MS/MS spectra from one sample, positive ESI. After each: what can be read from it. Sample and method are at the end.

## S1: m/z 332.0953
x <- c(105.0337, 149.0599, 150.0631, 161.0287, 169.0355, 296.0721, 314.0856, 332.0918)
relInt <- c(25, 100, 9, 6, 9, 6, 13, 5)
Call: C11H19NNaO9+; most likely C11H19NO9 as [M+Na]+. No structure assigned. This scan alone may not settle the call. tR 0.3 min.
Peak assignments: 105.0337 = C7H5O+; 149.0599 = C9H9O2+; 169.0355 = C4H9O7+; 314.0856 = C11H17NNaO8+
Possible structures for C11H19NO9 [M+Na]+ (probability): N-acetylneuraminate, CC(=O)NC1C(O)CC(O)(C(=O)O)OC1C(O)C(O)CO 0.25; Aceneuramic acid, CC(=O)NC(C(O)CC(=O)C(=O)O)C(O)C(O)C(O)CO 0.09; CC(=O)N(O)C1C(O)CC(O)(C(=O)O)OC1CC(O)CO 0.07; CC(=O)NC1CC(O)(C(=O)O)OC(C(O)C(O)CO)C1O 0.07; CC(=O)NC(O)(CC(=O)C(=O)O)CC(O)C(O)C(O)CO 0.05; other 0.47

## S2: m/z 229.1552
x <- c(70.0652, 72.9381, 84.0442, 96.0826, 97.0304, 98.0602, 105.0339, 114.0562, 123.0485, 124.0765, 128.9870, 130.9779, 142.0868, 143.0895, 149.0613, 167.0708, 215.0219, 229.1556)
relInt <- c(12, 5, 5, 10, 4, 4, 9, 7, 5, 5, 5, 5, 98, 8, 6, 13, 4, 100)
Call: The ion is C11H21N2O3+. This scan alone may not settle the call. tR 0.4 min.
Peak assignments: 70.0652 = C4H8N+; 84.0442 = C4H6NO+; 96.0826 = C6H10N+; 97.0304 = C5H5O2+; 98.0602 = C5H8NO+; 105.0339 = C7H5O+; 114.0562 = C5H8NO2+; 124.0765 = C7H10NO+; 142.0868 = C7H12NO2+; 229.1556 = precursor
Possible structures (probability): Tmap, CC(C(=O)N1CCCC1C(=O)[O-])[N+](C)(C)C as [M]+ 0.30; C[N+](C)(C)CCC(=O)N1CCCC1C(=O)O as [M]+ (in silico) 0.03; other 0.67

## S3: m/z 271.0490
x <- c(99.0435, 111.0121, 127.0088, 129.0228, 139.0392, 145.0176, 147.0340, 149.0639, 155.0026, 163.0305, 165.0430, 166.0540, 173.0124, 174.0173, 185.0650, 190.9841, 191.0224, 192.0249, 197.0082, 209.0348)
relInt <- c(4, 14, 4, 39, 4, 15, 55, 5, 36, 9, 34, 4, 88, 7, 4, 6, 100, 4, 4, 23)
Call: Likely metal adduct ion. tR 0.4 min.

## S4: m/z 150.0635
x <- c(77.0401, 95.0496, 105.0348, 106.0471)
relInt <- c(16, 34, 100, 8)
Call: The ion is C9H9O2+. The selected precursor is its M+1 isotope peak. tR 0.6 min.

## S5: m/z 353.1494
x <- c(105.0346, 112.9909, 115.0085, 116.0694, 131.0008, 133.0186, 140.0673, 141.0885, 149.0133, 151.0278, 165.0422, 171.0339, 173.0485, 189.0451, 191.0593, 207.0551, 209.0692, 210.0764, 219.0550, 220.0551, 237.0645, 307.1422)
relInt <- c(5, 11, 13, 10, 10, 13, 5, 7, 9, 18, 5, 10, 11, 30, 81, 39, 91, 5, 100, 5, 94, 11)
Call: Precursor loses CH2O2 to 307.1422. Small ions: 116.0694 C5H10NO2+. Candidate ion formulas, none certain: C12H25N4O6S+ (100% of fragment height). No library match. tR 0.7 min.

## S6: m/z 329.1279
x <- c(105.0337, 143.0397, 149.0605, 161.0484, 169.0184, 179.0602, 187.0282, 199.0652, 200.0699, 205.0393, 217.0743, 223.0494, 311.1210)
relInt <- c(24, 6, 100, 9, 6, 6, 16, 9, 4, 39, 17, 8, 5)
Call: Candidate ion formulas, none certain: C13H21N4O4S+ (98% of fragment height). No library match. tR 1.0 min.

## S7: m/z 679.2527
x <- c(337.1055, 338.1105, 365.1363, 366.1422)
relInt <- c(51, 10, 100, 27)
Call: Candidate ion formulas, none certain: C40H39O10+ (100% of fragment height). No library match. tR 1.2 min.

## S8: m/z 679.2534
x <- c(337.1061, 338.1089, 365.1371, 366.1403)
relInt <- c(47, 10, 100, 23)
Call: Candidate ion formulas, none certain: C40H39O10+ (100% of fragment height). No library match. tR 1.2 min.

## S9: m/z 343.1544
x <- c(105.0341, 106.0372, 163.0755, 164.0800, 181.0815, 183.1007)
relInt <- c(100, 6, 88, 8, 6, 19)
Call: Tentatively Di(propylene glycol) dibenzoate, CC(COCC(C)OC(=O)c1ccccc1)OC(=O)c1ccccc1 (C20H22O5, [M+H]+). Likely class: Benzene and substituted derivatives. tR 1.2 min.
Peak assignments: 105.0341 = C7H5O+; 163.0755 = C10H11O2+; 183.1007 = C10H15O3+
Possible structures for C20H22O5 [M+H]+ (probability): Di(propylene glycol) dibenzoate, CC(COCC(C)OC(=O)c1ccccc1)OC(=O)c1ccccc1 0.59; 2-(2-benzoyloxypropoxy)propyl benzoate, CC(COC(=O)c1ccccc1)OCC(C)OC(=O)c1ccccc1 0.11; 3-(3-benzoyloxypropoxy)propyl benzoate, O=C(OCCCOCCCOC(=O)c1ccccc1)c1ccccc1 0.10; 2-(1-benzoyloxypropan-2-yloxy)propyl benzoate, CC(COC(=O)c1ccccc1)OC(C)COC(=O)c1ccccc1 0.09; other 0.11

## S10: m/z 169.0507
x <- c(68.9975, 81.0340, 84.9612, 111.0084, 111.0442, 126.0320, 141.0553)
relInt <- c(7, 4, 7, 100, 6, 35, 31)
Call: Tentatively 2,6-Dimethoxyquinone, COC1=CC(=O)C=C(OC)C1=O (C8H8O4, [M+H]+). Likely class: Organooxygen compounds. tR 1.7 min.
Peak assignments: 68.9975 = C3HO2+; 81.0340 = C5H5O+; 111.0084 = C5H3O3+; 111.0442 = C6H7O2+; 141.0553 = C7H9O3+
Possible structures for C8H8O4 [M+H]+ (probability): 2,6-Dimethoxyquinone, COC1=CC(=O)C=C(OC)C1=O 0.60; 2,5-Dimethoxy-1,4-benzoquinone, COC1=CC(=O)C(OC)=CC1=O 0.14; 4,5-dimethoxycyclohexa-3,5-diene-1,2-dione, COC1=CC(=O)C(=O)C=C1OC 0.05; 3,5-dimethoxycyclohexa-3,5-diene-1,2-dione, COC1=CC(=O)C(=O)C(OC)=C1 0.04; other 0.17

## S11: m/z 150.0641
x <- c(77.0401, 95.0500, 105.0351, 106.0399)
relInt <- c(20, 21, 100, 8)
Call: The ion is C9H9O2+. The selected precursor is its M+1 isotope peak. tR 1.7 min.

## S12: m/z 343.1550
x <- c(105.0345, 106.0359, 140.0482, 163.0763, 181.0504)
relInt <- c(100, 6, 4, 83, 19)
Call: Tentatively Di(propylene glycol) dibenzoate, CC(COCC(C)OC(=O)c1ccccc1)OC(=O)c1ccccc1 (C20H22O5, [M+H]+). Likely class: Benzene and substituted derivatives. tR 1.7 min.
Peak assignments: 105.0345 = C7H5O+; 163.0763 = C10H11O2+; 181.0504 = C9H9O4+
Possible structures for C20H22O5 [M+H]+ (probability): Di(propylene glycol) dibenzoate, CC(COCC(C)OC(=O)c1ccccc1)OC(=O)c1ccccc1 0.59; 2-(2-benzoyloxypropoxy)propyl benzoate, CC(COC(=O)c1ccccc1)OCC(C)OC(=O)c1ccccc1 0.11; 3-(3-benzoyloxypropoxy)propyl benzoate, O=C(OCCCOCCCOC(=O)c1ccccc1)c1ccccc1 0.10; 2-(1-benzoyloxypropan-2-yloxy)propyl benzoate, CC(COC(=O)c1ccccc1)OC(C)COC(=O)c1ccccc1 0.09; other 0.11

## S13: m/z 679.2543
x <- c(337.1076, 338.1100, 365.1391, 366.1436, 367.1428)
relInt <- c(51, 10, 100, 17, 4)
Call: Candidate ion formulas, none certain: C40H39O10+ (100% of fragment height). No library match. tR 1.8 min.

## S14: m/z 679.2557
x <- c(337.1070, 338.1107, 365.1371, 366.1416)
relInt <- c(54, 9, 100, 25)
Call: Candidate ion formulas, none certain: C33H43O15+ (100% of fragment height); C28H43N2O17+ (100% of fragment height); C40H39O10+ (100% of fragment height). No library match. tR 1.8 min.

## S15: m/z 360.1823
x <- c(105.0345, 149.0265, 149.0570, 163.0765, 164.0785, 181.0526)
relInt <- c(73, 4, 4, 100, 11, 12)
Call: Tentatively Di(propylene glycol) dibenzoate, CC(COCC(C)OC(=O)c1ccccc1)OC(=O)c1ccccc1 (C20H22O5, [M+NH4]+). Likely class: Benzene and substituted derivatives. tR 1.8 min.
Peak assignments: 105.0345 = C7H5O+; 163.0765 = C10H11O2+
Possible structures for C20H22O5 [M+NH4]+ (probability): Di(propylene glycol) dibenzoate, CC(COCC(C)OC(=O)c1ccccc1)OC(=O)c1ccccc1 0.62; 2-(2-benzoyloxypropoxy)propyl benzoate, CC(COC(=O)c1ccccc1)OCC(C)OC(=O)c1ccccc1 0.14; 2-(1-benzoyloxypropan-2-yloxy)propyl benzoate, CC(COC(=O)c1ccccc1)OC(C)COC(=O)c1ccccc1 0.06; 3-(3-benzoyloxypropoxy)propyl benzoate, O=C(OCCCOCCCOC(=O)c1ccccc1)c1ccccc1 0.04; other 0.14

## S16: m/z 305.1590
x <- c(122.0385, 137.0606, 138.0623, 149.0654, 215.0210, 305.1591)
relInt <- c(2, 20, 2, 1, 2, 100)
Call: Likely Hexaethylene glycol, OCCOCCOCCOCCOCCOCCO (C12H26O7, [M+Na]+). This ion alone may not settle the call. tR 2.1 min.
Peak assignments: 137.0606 = C8H9O2+; 305.1591 = precursor

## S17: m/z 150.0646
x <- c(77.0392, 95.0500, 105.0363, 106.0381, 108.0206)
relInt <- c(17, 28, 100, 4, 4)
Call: Ion formula probably C7H8N3O+. This scan alone may not settle the call. Much of the strong signal is not assigned to this ion. tR 2.3 min.

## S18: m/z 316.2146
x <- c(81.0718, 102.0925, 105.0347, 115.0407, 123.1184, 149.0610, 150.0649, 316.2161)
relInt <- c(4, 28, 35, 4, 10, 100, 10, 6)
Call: C16H30NO5+; most likely C16H29NO5 as [M+H]+. No structure assigned. This scan alone may not settle the call. tR 2.3 min.
Peak assignments: 81.0718 = C6H9+; 102.0925 = C5H12NO+; 105.0347 = C7H5O+; 115.0407 = C5H7O3+; 123.1184 = C9H15+; 149.0610 = C9H9O2+; 316.2161 = precursor
Possible structures for C16H29NO5 [M+H]+ (probability): COC(=O)CCC(=O)OCCN1C(C)(C)CC(O)CC1(C)C 0.09; CC1(C)CC(OC(=O)CCCC(=O)O)CC(C)(C)N1CCO (in silico) 0.03; other 0.88

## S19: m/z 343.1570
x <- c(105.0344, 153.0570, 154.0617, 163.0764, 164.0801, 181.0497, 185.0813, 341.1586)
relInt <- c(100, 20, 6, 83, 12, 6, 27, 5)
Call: [M+H]+ of C20H22O5; probably Di(propylene glycol) dibenzoate, CC(COCC(C)OC(=O)c1ccccc1)OC(=O)c1ccccc1 or a near isomer. tR 2.4 min.
Peak assignments: 105.0344 = C7H5O+; 153.0570 = C8H9O3+; 163.0764 = C10H11O2+; 181.0497 = C9H9O4+; 185.0813 = C9H13O4+
Possible structures for C20H22O5 [M+H]+ (probability): Di(propylene glycol) dibenzoate, CC(COCC(C)OC(=O)c1ccccc1)OC(=O)c1ccccc1 0.41; 2-(2-benzoyloxypropoxy)propyl benzoate, CC(COC(=O)c1ccccc1)OCC(C)OC(=O)c1ccccc1 0.19; 3-(3-benzoyloxypropoxy)propyl benzoate, O=C(OCCCOCCCOC(=O)c1ccccc1)c1ccccc1 0.09; 2-(1-benzoyloxypropan-2-yloxy)propyl benzoate, CC(COC(=O)c1ccccc1)OC(C)COC(=O)c1ccccc1 0.07; other 0.24

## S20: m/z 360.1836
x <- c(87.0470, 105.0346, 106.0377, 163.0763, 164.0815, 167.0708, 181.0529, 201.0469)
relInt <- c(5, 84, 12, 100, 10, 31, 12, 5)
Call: Tentatively Di(propylene glycol) dibenzoate, CC(COCC(C)OC(=O)c1ccccc1)OC(=O)c1ccccc1 (C20H22O5, [M+NH4]+). Likely class: Benzene and substituted derivatives. tR 2.4 min.
Peak assignments: 105.0346 = C7H5O+; 163.0763 = C10H11O2+; 167.0708 = C9H11O3+
Possible structures for C20H22O5 [M+NH4]+ (probability): Di(propylene glycol) dibenzoate, CC(COCC(C)OC(=O)c1ccccc1)OC(=O)c1ccccc1 0.61; 2-(2-benzoyloxypropoxy)propyl benzoate, CC(COC(=O)c1ccccc1)OCC(C)OC(=O)c1ccccc1 0.14; 2-(1-benzoyloxypropan-2-yloxy)propyl benzoate, CC(COC(=O)c1ccccc1)OC(C)COC(=O)c1ccccc1 0.06; 3-(3-benzoyloxypropoxy)propyl benzoate, O=C(OCCCOCCCOC(=O)c1ccccc1)c1ccccc1 0.04; other 0.15

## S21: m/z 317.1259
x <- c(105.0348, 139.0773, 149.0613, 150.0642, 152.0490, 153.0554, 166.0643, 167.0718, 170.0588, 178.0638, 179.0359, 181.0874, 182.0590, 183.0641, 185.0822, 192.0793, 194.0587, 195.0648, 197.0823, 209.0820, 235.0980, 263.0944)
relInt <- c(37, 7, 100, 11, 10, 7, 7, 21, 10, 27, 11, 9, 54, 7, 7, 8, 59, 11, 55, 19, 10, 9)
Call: Likely Diethylene glycol dibenzoate, O=C(OCCOCCOC(=O)c1ccccc1)c1ccccc1 (C18H18O5, [M+H]+). The selected precursor is its M+2 isotope peak. tR 2.5 min.

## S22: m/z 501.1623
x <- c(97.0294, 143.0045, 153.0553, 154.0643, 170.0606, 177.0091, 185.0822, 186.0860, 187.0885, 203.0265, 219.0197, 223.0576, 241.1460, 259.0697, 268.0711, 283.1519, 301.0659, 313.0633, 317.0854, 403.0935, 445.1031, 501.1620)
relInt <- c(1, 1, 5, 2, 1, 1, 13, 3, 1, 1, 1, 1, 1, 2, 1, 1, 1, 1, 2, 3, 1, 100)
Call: [M+Na]+ of C20H30O13; a weak lead is Kelampayoside A, COc1cc(OC2OC(COC3OCC(O)(CO)C3O)C(O)C(O)C2O)cc(OC)c1OC or something close to it. This scan alone may not settle the call. tR 2.5 min.
Peak assignments: 97.0294 = C5H5O2+; 153.0553 = C8H9O3+; 185.0822 = C9H13O4+; 241.1460 = C13H21O4+; 259.0697 = C7H15O10+; 501.1620 = precursor

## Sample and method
Sample origin: Homo sapiens
Acquired on: maXis
Preparation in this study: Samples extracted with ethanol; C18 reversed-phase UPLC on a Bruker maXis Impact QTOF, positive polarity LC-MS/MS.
Method: C18 RP-UPLC maXis Impact positive mode
Material: feces
Clinical group: healthy late preterm infant
